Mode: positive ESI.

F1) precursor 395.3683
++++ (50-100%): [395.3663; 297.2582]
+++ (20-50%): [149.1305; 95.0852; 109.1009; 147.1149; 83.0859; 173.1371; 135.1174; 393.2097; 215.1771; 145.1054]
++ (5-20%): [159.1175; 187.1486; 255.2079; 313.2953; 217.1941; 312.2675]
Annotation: Tentative composition C29H47+. A better scan would help confirm this. tR 541 s.

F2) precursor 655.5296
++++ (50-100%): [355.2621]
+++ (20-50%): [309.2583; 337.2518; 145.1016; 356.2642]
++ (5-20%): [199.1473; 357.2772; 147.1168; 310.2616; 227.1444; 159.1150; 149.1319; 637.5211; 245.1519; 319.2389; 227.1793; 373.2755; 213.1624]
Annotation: C42H71O5+; most likely C42H70O5 as [M+H]+. No structure assigned. Estimated probability 0.82. tR 535 s.
Peak assignments: m/z 357.2772 C24H37O2+; m/z 355.2621 C24H35O2+; m/z 337.2518 C24H33O+; m/z 245.1519 C16H21O2+; m/z 227.1793 C17H23+; m/z 213.1624 C16H21+; m/z 199.1473 C15H19+; m/z 149.1319 C11H17+; m/z 147.1168 C11H15+; m/z 145.1016 C11H13+
Possible structures for C42H70O5 [M+H]+ (probability): 12-keto lithocholic acid-oleic acid, CCCCCCCCC=CCCCCCCCC(=O)OC1CCC2(C)C(CCC3C2CC(=O)C2(C)C(C(C)CCC(=O)O)CCC32)C1 (in silico) 15%; not listed 85%

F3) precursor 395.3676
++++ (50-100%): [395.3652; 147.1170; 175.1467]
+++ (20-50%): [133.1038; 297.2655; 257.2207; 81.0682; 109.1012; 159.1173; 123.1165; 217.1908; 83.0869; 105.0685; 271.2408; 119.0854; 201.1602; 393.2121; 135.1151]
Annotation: Tentative composition C29H47+. Much of the strong signal is not assigned to this ion. tR 540 s.

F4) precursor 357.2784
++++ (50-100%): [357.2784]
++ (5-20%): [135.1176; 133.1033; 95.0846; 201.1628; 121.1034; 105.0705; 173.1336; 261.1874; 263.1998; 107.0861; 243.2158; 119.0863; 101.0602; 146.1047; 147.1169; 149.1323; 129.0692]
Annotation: Composition C24H37O2+; not identified further. tR 538 s.

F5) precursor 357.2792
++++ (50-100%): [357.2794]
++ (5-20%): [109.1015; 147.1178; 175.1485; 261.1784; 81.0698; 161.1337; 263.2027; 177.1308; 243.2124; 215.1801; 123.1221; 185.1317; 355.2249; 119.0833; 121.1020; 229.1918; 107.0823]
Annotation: Composition C24H37O2+; not identified further. tR 537 s.

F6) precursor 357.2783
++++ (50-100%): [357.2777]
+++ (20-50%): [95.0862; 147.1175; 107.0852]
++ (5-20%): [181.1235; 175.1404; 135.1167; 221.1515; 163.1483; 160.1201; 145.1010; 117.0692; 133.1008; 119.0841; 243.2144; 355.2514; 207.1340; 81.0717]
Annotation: Composition C24H37O2+; not identified further. tR 536 s.

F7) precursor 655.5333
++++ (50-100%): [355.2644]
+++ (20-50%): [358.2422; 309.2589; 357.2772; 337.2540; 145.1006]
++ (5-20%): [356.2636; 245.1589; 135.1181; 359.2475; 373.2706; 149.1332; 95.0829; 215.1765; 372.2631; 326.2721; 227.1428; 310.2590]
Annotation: Low-mass fragments fit 145.1006 C11H13+. Formula: undetermined. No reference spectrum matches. tR 536 s.

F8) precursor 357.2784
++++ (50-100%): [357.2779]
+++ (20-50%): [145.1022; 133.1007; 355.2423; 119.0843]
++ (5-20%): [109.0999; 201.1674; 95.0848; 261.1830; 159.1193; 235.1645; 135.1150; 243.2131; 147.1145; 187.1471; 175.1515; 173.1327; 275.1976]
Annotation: Composition C24H37O2+; not identified further. tR 539 s.

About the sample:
Organism or sample type: Homo sapiens
Instrument: maXis
Preparation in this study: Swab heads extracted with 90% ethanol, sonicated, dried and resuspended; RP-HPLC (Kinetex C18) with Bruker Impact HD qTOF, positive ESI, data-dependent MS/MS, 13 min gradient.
Method: RP C18 LC-MS/MS positive, maXis qTOF
Material: feces (swab extract)
Extract: 90% ethanol
Project: AMG 500 antibiotics 09222016
Accession: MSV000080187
